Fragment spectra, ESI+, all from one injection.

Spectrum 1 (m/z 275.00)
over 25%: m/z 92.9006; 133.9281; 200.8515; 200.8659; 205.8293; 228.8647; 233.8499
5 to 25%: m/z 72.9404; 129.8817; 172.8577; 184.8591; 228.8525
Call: Reads as inorganic or metal-containing ion. RT 1168 s.

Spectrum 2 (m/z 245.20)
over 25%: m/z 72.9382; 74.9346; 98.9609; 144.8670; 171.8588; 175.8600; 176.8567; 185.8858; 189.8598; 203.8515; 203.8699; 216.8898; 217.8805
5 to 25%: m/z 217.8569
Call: Reads as inorganic or metal-containing ion. This scan alone may not settle the call. RT 1168 s.

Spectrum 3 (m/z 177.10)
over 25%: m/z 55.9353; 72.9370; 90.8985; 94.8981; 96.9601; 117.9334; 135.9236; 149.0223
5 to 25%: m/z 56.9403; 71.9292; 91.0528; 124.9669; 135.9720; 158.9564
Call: Reads as inorganic or metal-containing ion. This scan alone may not settle the call. The spectrum may be mixed. RT 1167 s.

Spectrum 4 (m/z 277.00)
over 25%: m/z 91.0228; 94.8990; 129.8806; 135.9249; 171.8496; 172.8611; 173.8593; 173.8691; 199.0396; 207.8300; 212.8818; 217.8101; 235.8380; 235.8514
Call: Reads as inorganic or metal-containing ion. This scan alone may not settle the call. RT 1167 s.

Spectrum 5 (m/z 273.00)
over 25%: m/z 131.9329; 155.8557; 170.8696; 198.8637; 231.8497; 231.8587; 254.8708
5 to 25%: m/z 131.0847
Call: Reads as inorganic or metal-containing ion. This scan alone may not settle the call. RT 1165 s.

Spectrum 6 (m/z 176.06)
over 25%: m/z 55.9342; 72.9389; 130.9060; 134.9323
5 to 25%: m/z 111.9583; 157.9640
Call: Reads as inorganic or metal-containing ion. This scan alone may not settle the call. RT 1166 s.

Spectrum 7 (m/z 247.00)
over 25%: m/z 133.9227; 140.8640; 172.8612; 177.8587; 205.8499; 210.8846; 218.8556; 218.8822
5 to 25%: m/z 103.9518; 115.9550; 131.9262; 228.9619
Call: Reads as inorganic or metal-containing ion. This scan alone may not settle the call. RT 1168 s.

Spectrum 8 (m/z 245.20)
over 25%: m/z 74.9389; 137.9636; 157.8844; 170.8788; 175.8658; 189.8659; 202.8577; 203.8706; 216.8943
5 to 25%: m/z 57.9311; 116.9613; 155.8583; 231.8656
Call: Reads as inorganic or metal-containing ion. This scan alone may not settle the call. RT 1165 s.

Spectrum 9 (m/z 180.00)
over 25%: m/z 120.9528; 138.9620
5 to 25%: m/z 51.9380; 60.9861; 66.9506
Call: Reads as inorganic or metal-containing ion. This scan alone may not settle the call. RT 1165 s.

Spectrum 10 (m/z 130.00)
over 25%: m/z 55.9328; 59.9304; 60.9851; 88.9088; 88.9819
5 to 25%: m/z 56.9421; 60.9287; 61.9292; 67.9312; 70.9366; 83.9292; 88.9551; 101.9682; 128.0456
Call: Reads as inorganic or metal-containing ion. RT 1165 s.

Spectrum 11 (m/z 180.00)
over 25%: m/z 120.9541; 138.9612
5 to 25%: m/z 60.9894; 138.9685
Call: Reads as inorganic or metal-containing ion. RT 1167 s.

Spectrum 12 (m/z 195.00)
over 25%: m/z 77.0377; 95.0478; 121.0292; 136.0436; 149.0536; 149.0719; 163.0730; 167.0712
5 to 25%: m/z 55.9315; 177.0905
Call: Reads as inorganic or metal-containing ion. This scan alone may not settle the call. RT 1167 s.

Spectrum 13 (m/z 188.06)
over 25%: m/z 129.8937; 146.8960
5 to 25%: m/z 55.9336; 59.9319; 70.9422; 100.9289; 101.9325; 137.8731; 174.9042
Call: Reads as inorganic or metal-containing ion. RT 1166 s.

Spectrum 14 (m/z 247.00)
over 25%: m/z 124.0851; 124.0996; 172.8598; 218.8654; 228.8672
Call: Reads as inorganic or metal-containing ion. This scan alone may not settle the call. RT 1165 s.

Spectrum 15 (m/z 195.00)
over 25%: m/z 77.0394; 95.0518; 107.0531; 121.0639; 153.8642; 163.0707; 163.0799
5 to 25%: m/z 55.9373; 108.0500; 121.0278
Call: Reads as inorganic or metal-containing ion. This scan alone may not settle the call. RT 1165 s.

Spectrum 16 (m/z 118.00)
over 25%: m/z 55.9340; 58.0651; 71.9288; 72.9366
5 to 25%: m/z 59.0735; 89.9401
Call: Reads as inorganic or metal-containing ion. RT 1164 s.

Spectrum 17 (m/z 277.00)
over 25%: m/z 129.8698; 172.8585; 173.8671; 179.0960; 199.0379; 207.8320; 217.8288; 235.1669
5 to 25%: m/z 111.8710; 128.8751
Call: Reads as inorganic or metal-containing ion. This scan alone may not settle the call. RT 1165 s.

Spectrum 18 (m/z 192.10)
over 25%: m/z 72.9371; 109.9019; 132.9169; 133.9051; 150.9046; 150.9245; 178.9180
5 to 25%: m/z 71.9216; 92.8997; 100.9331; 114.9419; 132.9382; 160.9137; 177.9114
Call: Reads as inorganic or metal-containing ion. This scan alone may not settle the call. RT 1166 s.

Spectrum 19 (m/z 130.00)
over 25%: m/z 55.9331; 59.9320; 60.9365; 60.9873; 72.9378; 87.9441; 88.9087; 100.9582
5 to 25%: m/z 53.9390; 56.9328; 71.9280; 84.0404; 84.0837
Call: Reads as inorganic or metal-containing ion. RT 1167 s.

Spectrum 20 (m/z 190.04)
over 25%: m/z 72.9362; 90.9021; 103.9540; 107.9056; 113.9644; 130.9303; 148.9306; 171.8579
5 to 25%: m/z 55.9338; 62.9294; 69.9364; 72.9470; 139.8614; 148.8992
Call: Reads as inorganic or metal-containing ion. RT 1166 s.

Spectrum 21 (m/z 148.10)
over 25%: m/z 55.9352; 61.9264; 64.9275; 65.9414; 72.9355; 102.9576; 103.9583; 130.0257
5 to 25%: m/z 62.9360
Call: Reads as inorganic or metal-containing ion. This scan alone may not settle the call. RT 1166 s.

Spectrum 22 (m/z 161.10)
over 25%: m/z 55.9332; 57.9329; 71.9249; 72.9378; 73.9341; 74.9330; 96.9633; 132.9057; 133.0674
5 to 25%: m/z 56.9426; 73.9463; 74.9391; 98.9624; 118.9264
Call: Reads as inorganic or metal-containing ion. RT 1167 s.

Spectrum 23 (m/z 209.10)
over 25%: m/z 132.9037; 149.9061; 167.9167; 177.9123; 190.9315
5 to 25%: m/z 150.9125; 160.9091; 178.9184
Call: Reads as inorganic or metal-containing ion. RT 1168 s.

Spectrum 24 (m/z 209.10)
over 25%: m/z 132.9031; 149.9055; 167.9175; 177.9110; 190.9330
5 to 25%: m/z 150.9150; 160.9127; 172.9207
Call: Reads as inorganic or metal-containing ion. RT 1165 s.

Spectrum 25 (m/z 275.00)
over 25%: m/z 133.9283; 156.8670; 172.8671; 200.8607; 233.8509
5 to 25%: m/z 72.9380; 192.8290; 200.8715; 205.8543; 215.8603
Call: Reads as inorganic or metal-containing ion. RT 1165 s.

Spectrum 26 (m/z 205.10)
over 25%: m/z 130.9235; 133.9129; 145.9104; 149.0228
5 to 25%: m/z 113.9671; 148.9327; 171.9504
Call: Reads as inorganic or metal-containing ion. RT 1167 s.

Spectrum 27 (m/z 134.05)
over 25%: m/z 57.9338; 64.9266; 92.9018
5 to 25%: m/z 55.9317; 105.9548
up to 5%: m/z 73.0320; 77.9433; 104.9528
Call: Reads as inorganic or metal-containing ion. RT 1166 s.

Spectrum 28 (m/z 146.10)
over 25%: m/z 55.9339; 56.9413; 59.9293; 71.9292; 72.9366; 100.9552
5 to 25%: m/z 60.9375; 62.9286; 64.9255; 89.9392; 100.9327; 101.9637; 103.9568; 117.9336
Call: Reads as inorganic or metal-containing ion. RT 1167 s.

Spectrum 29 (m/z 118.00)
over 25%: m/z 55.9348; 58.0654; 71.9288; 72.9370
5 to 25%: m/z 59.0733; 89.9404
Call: Reads as inorganic or metal-containing ion. RT 1167 s.

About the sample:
Mass spectrometer: ABI Sciex 5600 TripleTOF
Run type: standard
Sample: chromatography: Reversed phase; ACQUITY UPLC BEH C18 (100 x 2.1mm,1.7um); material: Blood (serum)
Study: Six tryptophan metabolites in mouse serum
